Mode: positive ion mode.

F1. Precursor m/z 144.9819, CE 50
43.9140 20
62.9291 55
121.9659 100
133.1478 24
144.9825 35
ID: Likely inorganic or metal-containing ion. (p = 0.65) The spectrum may be mixed. It comes off at 1101 s.

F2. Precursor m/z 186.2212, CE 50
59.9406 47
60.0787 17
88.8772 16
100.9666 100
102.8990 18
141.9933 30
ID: Best ion formula, uncertain: C12H28N+. Some main peaks are unassigned, so the spectrum may be mixed. The spectrum may be mixed. It comes off at 1101 s.

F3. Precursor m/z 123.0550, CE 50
46.9202 4
55.8941 5
80.0495 17 C5H6N+ (loss of HNCO)
123.0552 100 precursor
ID: C6H7N2O+; most likely C6H6N2O as [M+H]+. No structure assigned. (p = 0.83). It comes off at 1102 s.
Possible structures for C6H6N2O [M+H]+ (probability): Nicotinamide, NC(=O)c1cccnc1 0.32; Isonicotinamide, NC(=O)c1ccncc1 0.10; 4H-pyrrolo[1,2-e][1,2,5]oxadiazine, C1=NOc2cccn2C1 0.05; other 0.53

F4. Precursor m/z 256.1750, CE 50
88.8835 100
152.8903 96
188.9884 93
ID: Ion formula C10H26NO6+; adduct and structure open. Another ion of the same compound would help confirm this. Some main peaks are unassigned, so the spectrum may be mixed. It comes off at 1102 s.

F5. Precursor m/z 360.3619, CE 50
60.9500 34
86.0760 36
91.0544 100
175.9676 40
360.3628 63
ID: Best ion formula, uncertain: C25H46N+. It comes off at 1102 s.

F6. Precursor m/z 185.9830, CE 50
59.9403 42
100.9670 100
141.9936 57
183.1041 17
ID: Likely inorganic or metal-containing ion. This scan alone may not settle the call. (p = 0.78). It comes off at 1103 s.

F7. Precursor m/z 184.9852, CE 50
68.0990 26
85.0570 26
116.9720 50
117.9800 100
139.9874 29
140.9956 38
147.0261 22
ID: Likely inorganic or metal-containing ion. (p = 0.80). It comes off at 1103 s.

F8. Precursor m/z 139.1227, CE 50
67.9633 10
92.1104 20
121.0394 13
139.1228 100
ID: Ion formula C8H15N2+; adduct and structure open. This scan alone may not settle the call. It comes off at 1104 s.

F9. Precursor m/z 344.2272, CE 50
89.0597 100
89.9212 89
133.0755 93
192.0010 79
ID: [M+NH4]+ of C14H30O8; a weak lead is heptaethylene glycol, OCCOCCOCCOCCOCCOCCOCCO or something close to it. Some main peaks are unassigned, so the spectrum may be mixed. It comes off at 1104 s.

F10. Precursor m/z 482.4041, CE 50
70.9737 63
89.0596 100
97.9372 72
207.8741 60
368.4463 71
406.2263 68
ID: Best ion formula, uncertain: C25H56NO7+. This scan alone may not settle the call. Some main peaks are unassigned, so the spectrum may be mixed. It comes off at 1104 s.

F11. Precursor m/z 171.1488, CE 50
46.0628 24
46.0652 100 C2H8N+
55.0541 31 C4H7+
63.8978 23
72.0444 94 C3H6NO+ (loss of C6H13N)
89.0709 60 C3H9N2O+ (loss of C6H10)
150.1603 24
171.1495 50 precursor
ID: C9H19N2O+; most likely C9H18N2O as [M+H]+. No structure assigned. (p = 0.86). It comes off at 1104 s.
Possible structures for C9H18N2O [M+H]+ (probability): 3-Cyclohexyl-1,1-dimethylurea, CN(C)C(=O)NC1CCCCC1 0.16; other 0.84

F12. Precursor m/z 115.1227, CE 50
48.0246 8
55.0542 24 C4H7+ (loss of C2H8N2)
58.0383 6
70.0652 8 C4H8N+ (loss of C2H7N)
72.0807 100 C4H10N+ (loss of C2H5N)
93.0918 8
115.1234 8 precursor
ID: C6H15N2+; most likely C6H14N2 as [M+H]+. No structure assigned. (p = 0.73). It comes off at 1104 s.
Possible structures for C6H14N2 [M+H]+ (probability): 2,4,5-trimethylimidazolidine, CC1NC(C)C(C)N1 0.05; 2-methyl-1,3-diazepane, CC1NCCCCN1 0.04; N'-ethenylbutane-1,4-diamine, C=CNCCCCN 0.04; 2-(aziridin-1-yl)-2-methylpropan-1-amine, CC(C)(CN)N1CC1 0.03; other 0.84

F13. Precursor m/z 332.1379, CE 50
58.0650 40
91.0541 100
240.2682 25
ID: Formula candidates: C11H28NO6P2+, score 0.19. The spectrum may be mixed. It comes off at 1105 s.

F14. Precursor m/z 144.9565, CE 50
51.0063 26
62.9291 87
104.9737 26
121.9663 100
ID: Likely inorganic or metal-containing ion. (p = 0.65) The spectrum may be mixed. It comes off at 1105 s.

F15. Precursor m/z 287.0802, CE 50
97.0047 53 CH6O3P+
99.0808 48 C6H11O+
177.0674 100 C7H14O3P+
180.0814 100
208.1267 40
ID: Best ion formula, uncertain: C9H21O6P2+. This scan alone may not settle the call. (p = 0.81). It comes off at 1105 s.

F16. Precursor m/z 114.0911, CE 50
44.0494 100 C2H6N+ (loss of C4H6O)
53.9452 16
55.0392 14
72.0807 20 C4H10N+ (loss of C2H2O)
114.0918 61 precursor
ID: C6H12NO+; most likely C6H11NO as [M+H]+. No structure assigned. (p = 0.71) The spectrum may be mixed. It comes off at 1105 s.
Possible structures for C6H11NO [M+H]+ (probability): 1-(2,3-dimethylaziridin-1-yl)ethanone, CC(=O)N1C(C)C1C 0.17; 1-(2,2-dimethylaziridin-1-yl)ethanone, CC(=O)N1CC1(C)C 0.09; N-acetylpyrrolidine, CC(=O)N1CCCC1 0.04; other 0.70

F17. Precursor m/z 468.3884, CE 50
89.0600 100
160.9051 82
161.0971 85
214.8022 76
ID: Best ion formula, uncertain: C24H54NO7+. This scan alone may not settle the call. It comes off at 1106 s.

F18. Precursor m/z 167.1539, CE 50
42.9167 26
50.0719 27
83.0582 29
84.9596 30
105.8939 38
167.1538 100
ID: Best ion formula, uncertain: C10H19N2+. This scan alone may not settle the call. Some main peaks are unassigned, so the spectrum may be mixed. The spectrum may be mixed. It comes off at 1106 s.

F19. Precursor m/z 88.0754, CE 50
43.0178 32 C2H3O+ (loss of C2H7N)
65.9089 14
70.0652 55 C4H8N+ (loss of H2O)
88.0757 100 precursor
ID: C4H10NO+; most likely C4H9NO as [M+H]+. No structure assigned. (p = 0.79). It comes off at 1106 s.
Possible structures for C4H9NO [M+H]+ (probability): 2-(1-Aziridinyl)ethanol, OCCN1CC1 0.23; 3-aminobut-3-en-2-ol, C=C(N)C(C)O 0.03; other 0.74

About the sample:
Acquired on: Thermo Orbitrap Exploris 240
Run type: blank
Data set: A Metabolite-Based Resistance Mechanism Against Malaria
